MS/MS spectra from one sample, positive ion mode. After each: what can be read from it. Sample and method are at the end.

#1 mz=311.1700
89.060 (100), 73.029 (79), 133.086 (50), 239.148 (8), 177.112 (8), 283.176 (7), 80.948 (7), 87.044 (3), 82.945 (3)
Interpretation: [M+H]+ of C13H26O8, probably O=COCCOCCOCCOCCOCCOCCO. Likely class: Carboxylic acids and derivatives. (p = 0.71). Retention 274 s.
Assigned peaks: 73.029: C3H5O2+; 89.060: C4H9O2+; 177.112: C8H17O4+; 239.148: C10H23O6+ (loss of C3H4O2); 283.176: C12H27O7+ (loss of CO)
Chance of each structure for C13H26O8 [M+H]+: O=COCCOCCOCCOCCOCCOCCO, p=0.71; O=C(O)CCOCCOCCOCCOCCOCCO, p=0.03; something else, p=0.26

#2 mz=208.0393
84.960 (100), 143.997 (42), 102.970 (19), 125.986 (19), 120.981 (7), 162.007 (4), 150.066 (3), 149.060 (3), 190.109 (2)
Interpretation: Probably not a sample metabolite as such: calcium adduct ion, CaC7H10N3O2+. (p = 0.80). Retention 275 s.

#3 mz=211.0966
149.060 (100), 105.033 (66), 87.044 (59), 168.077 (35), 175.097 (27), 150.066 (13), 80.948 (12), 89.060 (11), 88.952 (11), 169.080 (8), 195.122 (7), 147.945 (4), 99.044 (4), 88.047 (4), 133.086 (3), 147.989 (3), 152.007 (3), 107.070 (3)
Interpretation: Likely formula C11H14O4 ([M+H]+, ion C11H15O4+). (p = 0.83). Retention 276 s.
Assigned peaks: 87.044: C4H7O2+; 89.060: C4H9O2+; 105.033: C7H5O+; 149.060: C9H9O2+ (loss of C2H6O2)
Chance of each structure for C11H14O4 [M+H]+: 2-(2-Hydroxyethoxy)ethyl benzoate, O=C(OCCOCCO)c1ccccc1, p=0.29; 2-(methoxymethoxy)ethyl benzoate, COCOCCOC(=O)c1ccccc1, p=0.05; something else, p=0.66

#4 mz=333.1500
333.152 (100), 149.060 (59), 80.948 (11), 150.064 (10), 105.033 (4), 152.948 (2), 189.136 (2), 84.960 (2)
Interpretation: Tentatively O=COCCOCCOCCOCCOCCOCCO (C13H26O8, [M+Na]+). Likely class: Carboxylic acids and derivatives. This ion alone may not settle the call. (p = 0.58). Retention 278 s.
Assigned peaks: 105.033: C7H5O+; 149.060: C9H9O2+; 333.152: C13H26NaO8+ (precursor)

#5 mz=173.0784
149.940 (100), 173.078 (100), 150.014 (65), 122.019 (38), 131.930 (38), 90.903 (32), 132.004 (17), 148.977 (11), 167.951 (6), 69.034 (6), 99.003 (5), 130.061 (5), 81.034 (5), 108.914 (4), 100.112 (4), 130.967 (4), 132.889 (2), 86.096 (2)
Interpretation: Ion formula probably C6H14NaO4+. A better scan would help confirm this. Some main peaks are unassigned, so the spectrum may be mixed. Retention 279 s.

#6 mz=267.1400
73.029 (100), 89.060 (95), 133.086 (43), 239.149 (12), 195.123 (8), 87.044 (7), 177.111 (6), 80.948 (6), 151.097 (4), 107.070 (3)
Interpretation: Small ions: 89.060 C4H9O2+, 87.044 C4H7O2+, 73.029 C3H5O2+. Possible markers: 89.060 (polyethylene glycol unit). Retention 279 s.

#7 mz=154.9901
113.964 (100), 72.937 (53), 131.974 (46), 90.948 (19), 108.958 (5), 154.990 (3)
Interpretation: Reads as inorganic or metal-containing ion. (p = 0.80). Retention 282 s.

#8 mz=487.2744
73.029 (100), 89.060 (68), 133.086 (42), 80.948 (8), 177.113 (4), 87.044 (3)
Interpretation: Ion formula probably C21H43O12+. (p = 0.54). Retention 282 s.
Assigned peaks: 73.029: C3H5O2+; 89.060: C4H9O2+
Chance of each structure for C21H42O12 [M+H]+: O=COCCOCCOCCOCCOCCOCCOCCOCCOCCOCCO (in silico), p=0.14; something else, p=0.86

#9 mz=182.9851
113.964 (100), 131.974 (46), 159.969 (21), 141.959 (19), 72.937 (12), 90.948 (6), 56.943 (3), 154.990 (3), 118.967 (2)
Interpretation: Reads as inorganic or metal-containing ion. (p = 0.80). Retention 285 s.

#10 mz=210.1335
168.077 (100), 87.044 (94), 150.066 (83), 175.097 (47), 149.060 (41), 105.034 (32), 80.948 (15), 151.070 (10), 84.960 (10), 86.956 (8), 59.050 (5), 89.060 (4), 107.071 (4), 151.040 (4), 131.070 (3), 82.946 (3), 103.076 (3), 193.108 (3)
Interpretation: Likely formula C8H16O5 ([M+NH4]+, ion C8H20NO5+). Some main peaks are unassigned, so the spectrum may be mixed. Retention 287 s.

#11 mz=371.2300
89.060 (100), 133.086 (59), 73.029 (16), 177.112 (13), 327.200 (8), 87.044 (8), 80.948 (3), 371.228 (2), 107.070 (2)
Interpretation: Small ions: 89.060 C4H9O2+, 87.044 C4H7O2+, 73.029 C3H5O2+. Possible markers: 89.060 (polyethylene glycol unit). Retention 289 s.

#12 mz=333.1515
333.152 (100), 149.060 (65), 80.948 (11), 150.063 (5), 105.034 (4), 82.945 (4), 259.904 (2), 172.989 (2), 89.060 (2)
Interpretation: Tentatively O=COCCOCCOCCOCCOCCOCCO (C13H26O8, [M+Na]+). Likely class: Carboxylic acids and derivatives. This ion alone may not settle the call. (p = 0.66). Retention 289 s.
Assigned peaks: 105.034: C7H5O+; 149.060: C9H9O2+; 333.152: C13H26NaO8+ (precursor)

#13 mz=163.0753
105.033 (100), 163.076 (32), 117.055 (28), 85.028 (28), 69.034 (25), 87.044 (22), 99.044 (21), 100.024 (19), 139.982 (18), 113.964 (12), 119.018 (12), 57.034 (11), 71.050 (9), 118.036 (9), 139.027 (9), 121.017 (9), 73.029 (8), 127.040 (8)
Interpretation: Likely formula C10H10O2 ([M+H]+, ion C10H11O2+). A better scan would help confirm this. (p = 0.84). Retention 290 s.
Assigned peaks: 57.034: C3H5O+; 69.034: C4H5O+ (loss of C6H6O); 71.050: C4H7O+ (loss of C6H4O); 73.029: C3H5O2+ (loss of C7H6); 85.028: C4H5O2+ (loss of C6H6); 87.044: C4H7O2+ (loss of C6H4); 99.044: C5H7O2+ (loss of C5H4); 105.033: C7H5O+ (loss of C3H6O); 163.076: C10H11O2+ (precursor)
Chance of each structure for C10H10O2 [M+H]+: Benzoylacetone, CC(=O)CC(=O)c1ccccc1, p=0.28; Allyl benzoate, C=CCOC(=O)c1ccccc1, p=0.07; 1-(7-methoxycyclohepta-1,3,4,6-tetraen-1-yl)ethanone, COC1=CC=C=CC=C1C(C)=O, p=0.04; something else, p=0.61

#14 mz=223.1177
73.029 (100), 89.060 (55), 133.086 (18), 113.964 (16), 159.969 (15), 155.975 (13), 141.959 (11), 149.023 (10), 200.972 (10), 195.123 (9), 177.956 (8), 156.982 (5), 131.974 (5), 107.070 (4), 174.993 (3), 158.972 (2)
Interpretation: [M+H]+ of C9H18O6, probably 2-[2-[2-(2-hydroxyethoxy)ethoxy]ethoxy]ethyl formate, O=COCCOCCOCCOCCO. Likely class: Carboxylic acids and derivatives. A better scan would help confirm this. (p = 0.71). Retention 290 s.
Assigned peaks: 73.029: C3H5O2+; 89.060: C4H9O2+; 195.123: C8H19O5+ (loss of CO)
Chance of each structure for C9H18O6 [M+H]+: 2-[2-[2-(2-hydroxyethoxy)ethoxy]ethoxy]ethyl formate, O=COCCOCCOCCOCCO, p=0.71; something else, p=0.29

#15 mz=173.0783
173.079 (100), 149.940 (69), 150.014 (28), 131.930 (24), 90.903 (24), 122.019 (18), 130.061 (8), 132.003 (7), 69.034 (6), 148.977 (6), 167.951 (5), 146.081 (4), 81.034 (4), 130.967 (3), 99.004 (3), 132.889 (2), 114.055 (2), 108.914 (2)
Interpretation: Ion formula probably C6H14NaO4+. Some main peaks are unassigned, so the spectrum may be mixed. Retention 290 s.

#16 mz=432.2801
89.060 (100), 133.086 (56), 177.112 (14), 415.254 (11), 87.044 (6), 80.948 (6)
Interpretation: [M+NH4]+ of C18H38O10, probably Nonaethylene glycol, OCCOCCOCCOCCOCCOCCOCCOCCOCCO. Likely class: Organooxygen compounds. (p = 0.88). Retention 291 s.
Assigned peaks: 87.044: C4H7O2+; 89.060: C4H9O2+; 177.112: C8H17O4+; 415.254: C18H39O10+ (loss of NH3)
Chance of each structure for C18H38O10 [M+NH4]+: Nonaethylene glycol, OCCOCCOCCOCCOCCOCCOCCOCCOCCO, p=0.88; something else, p=0.12

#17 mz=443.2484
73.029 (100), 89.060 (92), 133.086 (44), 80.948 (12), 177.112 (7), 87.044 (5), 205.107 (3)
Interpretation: Likely formula C19H38O11 ([M+H]+, ion C19H39O11+). (p = 0.76). Retention 292 s.
Assigned peaks: 73.029: C3H5O2+; 87.044: C4H7O2+; 89.060: C4H9O2+; 177.112: C8H17O4+
Chance of each structure for C19H38O11 [M+H]+: O=COCCOCCOCCOCCOCCOCCOCCOCCOCCO (in silico), p=0.17; O=C(O)CCOCCOCCOCCOCCOCCOCCOCCOCCO, p=0.05; something else, p=0.78

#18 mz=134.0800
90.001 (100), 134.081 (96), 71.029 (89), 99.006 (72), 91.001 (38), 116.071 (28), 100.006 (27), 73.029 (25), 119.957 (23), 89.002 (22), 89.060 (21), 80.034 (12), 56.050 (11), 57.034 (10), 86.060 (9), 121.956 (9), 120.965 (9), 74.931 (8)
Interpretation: Precursor loses H2O to 116.071, CH3NO to 89.060. Small ions: 116.071 C5H10NO2+, 89.060 C4H9O2+, 86.060 C4H8NO+, 73.029 C3H5O2+, 57.034 C3H5O+, 56.050 C3H6N+. Possible markers: 89.060 (polyethylene glycol unit). Retention 292 s.

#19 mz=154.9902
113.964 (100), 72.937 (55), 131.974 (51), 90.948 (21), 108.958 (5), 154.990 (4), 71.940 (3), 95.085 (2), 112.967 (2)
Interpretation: Reads as inorganic or metal-containing ion. (p = 0.80). Retention 292 s.

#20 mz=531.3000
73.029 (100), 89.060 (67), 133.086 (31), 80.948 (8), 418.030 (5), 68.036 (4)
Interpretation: Ion formula probably C23H47O13+. (p = 0.70). Retention 295 s.
Assigned peaks: 73.029: C3H5O2+; 89.060: C4H9O2+
Chance of each structure for C23H46O13 [M+H]+: O=C(O)CCOCCOCCOCCOCCOCCOCCOCCOCCOCCOCCO, p=0.11; O=COCCOCCOCCOCCOCCOCCOCCOCCOCCOCCOCCO (in silico), p=0.07; COC(=O)COCCOCCOCCOCCOCCOCCOCCOCCOCCOCCO, p=0.06; something else, p=0.76

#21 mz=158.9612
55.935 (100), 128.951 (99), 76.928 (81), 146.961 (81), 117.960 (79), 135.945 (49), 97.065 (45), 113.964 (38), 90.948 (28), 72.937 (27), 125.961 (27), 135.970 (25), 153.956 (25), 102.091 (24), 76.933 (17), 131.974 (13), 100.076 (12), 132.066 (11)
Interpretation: Reads as inorganic or metal-containing ion. (p = 0.80). Retention 295 s.

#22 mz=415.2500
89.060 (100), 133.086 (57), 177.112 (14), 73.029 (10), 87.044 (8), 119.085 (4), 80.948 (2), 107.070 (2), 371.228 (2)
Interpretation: Small ions: 89.060 C4H9O2+, 87.044 C4H7O2+, 73.029 C3H5O2+. Possible markers: 89.060 (polyethylene glycol unit). Tentative formulas, best first: C22H39O5S+ (score 0.39, explains 88%). Retention 296 s.

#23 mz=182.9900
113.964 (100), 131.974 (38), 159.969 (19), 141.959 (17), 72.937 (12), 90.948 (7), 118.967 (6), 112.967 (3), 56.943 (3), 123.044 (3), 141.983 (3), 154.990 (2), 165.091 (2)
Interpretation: Reads as inorganic or metal-containing ion. (p = 0.80). Retention 296 s.

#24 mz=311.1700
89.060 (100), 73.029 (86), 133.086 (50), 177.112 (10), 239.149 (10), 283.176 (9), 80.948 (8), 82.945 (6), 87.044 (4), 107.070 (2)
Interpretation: [M+H]+ of C13H26O8, probably O=COCCOCCOCCOCCOCCOCCO. Likely class: Carboxylic acids and derivatives. (p = 0.71). Retention 297 s.
Assigned peaks: 73.029: C3H5O2+; 89.060: C4H9O2+; 177.112: C8H17O4+; 239.149: C10H23O6+ (loss of C3H4O2); 283.176: C12H27O7+ (loss of CO)
Chance of each structure for C13H26O8 [M+H]+: O=COCCOCCOCCOCCOCCOCCO, p=0.71; O=C(O)CCOCCOCCOCCOCCOCCO, p=0.03; something else, p=0.26

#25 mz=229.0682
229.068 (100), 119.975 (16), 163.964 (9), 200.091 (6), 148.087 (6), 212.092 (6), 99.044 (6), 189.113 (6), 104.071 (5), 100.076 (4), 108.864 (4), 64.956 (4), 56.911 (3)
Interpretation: Small ions: 148.087 C8H10N3+. Retention 298 s.

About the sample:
Mass spectrometer: Q Exactive
Method: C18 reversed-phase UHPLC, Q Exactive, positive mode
Run type: blank
Title: EMP 500 Metabolomics
